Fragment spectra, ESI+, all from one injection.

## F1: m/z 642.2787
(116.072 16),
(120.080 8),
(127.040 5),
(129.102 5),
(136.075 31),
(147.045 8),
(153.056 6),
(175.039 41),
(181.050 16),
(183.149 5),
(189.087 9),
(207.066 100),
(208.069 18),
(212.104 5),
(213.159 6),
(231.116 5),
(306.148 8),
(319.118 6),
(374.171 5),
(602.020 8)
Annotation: Low-mass fragments fit 129.102 C6H13N2O+, 120.080 C8H10N+. Elutes at 227 s.

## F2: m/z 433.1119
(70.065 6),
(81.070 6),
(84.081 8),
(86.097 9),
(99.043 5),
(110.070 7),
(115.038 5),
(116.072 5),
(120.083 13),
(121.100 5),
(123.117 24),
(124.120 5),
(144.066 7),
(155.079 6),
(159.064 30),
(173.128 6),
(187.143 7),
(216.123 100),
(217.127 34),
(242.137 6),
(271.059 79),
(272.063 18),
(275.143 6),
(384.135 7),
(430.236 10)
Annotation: Neutral losses: C6H10O5 to 271.059. Low-mass fragments fit 144.066 C6H10NO3+, 123.117 C9H15+, 86.097 C5H12N+, 84.081 C5H10N+, 81.070 C6H9+, 70.065 C4H8N+. Elutes at 208 s.

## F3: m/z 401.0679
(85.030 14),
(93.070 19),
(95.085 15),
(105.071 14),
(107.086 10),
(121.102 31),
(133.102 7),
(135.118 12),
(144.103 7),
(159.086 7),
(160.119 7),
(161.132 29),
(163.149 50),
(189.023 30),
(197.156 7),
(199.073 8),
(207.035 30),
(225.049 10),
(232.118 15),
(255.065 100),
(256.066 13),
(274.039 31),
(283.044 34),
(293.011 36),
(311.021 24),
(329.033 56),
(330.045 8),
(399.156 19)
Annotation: Low-mass fragments fit 163.149 C12H19+, 161.132 C12H17+, 121.102 C9H13+, 107.086 C8H11+, 93.070 C7H9+. Elutes at 239 s.

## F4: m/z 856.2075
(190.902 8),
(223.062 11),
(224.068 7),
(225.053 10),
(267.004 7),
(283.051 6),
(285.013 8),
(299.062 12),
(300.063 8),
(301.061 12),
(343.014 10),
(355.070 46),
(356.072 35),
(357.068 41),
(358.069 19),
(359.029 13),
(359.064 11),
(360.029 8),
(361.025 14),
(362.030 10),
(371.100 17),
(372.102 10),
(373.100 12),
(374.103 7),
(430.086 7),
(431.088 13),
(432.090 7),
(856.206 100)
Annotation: Unknown. Elutes at 626 s.

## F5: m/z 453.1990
(132.065 7) [C5H10NO3+],
(149.073 4),
(161.074 6),
(166.054 4),
(195.077 84) [C9H11N2O3+],
(196.079 15),
(223.071 100) [C10H11N2O4+],
(224.074 12),
(232.146 5),
(294.146 6) [C14H20N3O4+],
(322.142 5)
Annotation: Tentative composition C20H29N4O8+. Elutes at 96 s.

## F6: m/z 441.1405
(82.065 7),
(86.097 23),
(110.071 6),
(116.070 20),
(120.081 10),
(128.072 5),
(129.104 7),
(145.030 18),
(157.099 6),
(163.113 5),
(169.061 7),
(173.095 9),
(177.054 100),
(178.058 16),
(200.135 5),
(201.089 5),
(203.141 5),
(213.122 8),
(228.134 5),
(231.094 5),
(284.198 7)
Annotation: Low-mass fragments fit 169.061 C7H9N2O3+, 120.081 C8H10N+, 110.071 C5H8N3+, 82.065 C5H8N+. Elutes at 180 s.

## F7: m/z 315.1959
(119.085 5) [C9H11+],
(129.070 5) [C10H9+],
(131.085 5) [C10H11+],
(132.091 7),
(145.064 4) [C10H9O+],
(147.078 7),
(147.113 6),
(149.061 8),
(157.065 4) [C11H9O+],
(171.078 7),
(187.113 100) [C13H15O+],
(188.115 14),
(199.111 24),
(201.127 4) [C14H17O+],
(209.135 8),
(213.129 14),
(227.139 7),
(269.189 6),
(315.199 24) [precursor]
Annotation: Tentative composition C20H27O3+. This spectrum alone may not be enough to confirm it. Elutes at 380 s.

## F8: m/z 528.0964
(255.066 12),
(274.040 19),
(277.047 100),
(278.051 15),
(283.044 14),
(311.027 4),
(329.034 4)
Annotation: Ranked ion formulas (unconfirmed): C19H23NNaO15+ (93% of fragment height). Top candidate: [M+Na]+ of C19H23NO15. Assuming C19H23NNaO15+: assigned ions: 283.044 C12H11O8+, 255.066 C15H11O4+. Elutes at 239 s.

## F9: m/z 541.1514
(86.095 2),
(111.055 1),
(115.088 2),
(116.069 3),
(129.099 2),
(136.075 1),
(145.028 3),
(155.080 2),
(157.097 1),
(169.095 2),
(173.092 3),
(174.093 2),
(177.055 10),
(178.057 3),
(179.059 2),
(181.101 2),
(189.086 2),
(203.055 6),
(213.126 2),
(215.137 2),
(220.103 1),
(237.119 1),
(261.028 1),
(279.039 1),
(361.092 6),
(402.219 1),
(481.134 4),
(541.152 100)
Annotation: Low-mass fragments fit 173.092 C7H13N2O3+, 157.097 C7H13N2O2+, 111.055 C5H7N2O+. Elutes at 178 s.

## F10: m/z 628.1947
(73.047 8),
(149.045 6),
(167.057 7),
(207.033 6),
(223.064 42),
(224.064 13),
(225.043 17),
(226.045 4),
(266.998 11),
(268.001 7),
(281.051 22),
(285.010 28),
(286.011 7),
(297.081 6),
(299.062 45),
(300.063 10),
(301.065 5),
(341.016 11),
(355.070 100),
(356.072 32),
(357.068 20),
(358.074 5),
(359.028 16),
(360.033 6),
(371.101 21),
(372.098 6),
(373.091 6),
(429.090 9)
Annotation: Low-mass fragments fit 167.057 C6H7N4O2+, 149.045 C5H9O5+. Elutes at 540 s.

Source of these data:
Sample origin: Acinonyx jubatus
Acquired on: maXis
Extract: 50% methanol
Material: feces
Treatment: beef-only diet
Method: C18 UHPLC, maXis Q-TOF, positive mode
Study: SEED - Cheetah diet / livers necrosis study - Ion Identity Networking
Keywords: cheetah, liver, diet, food, fecal
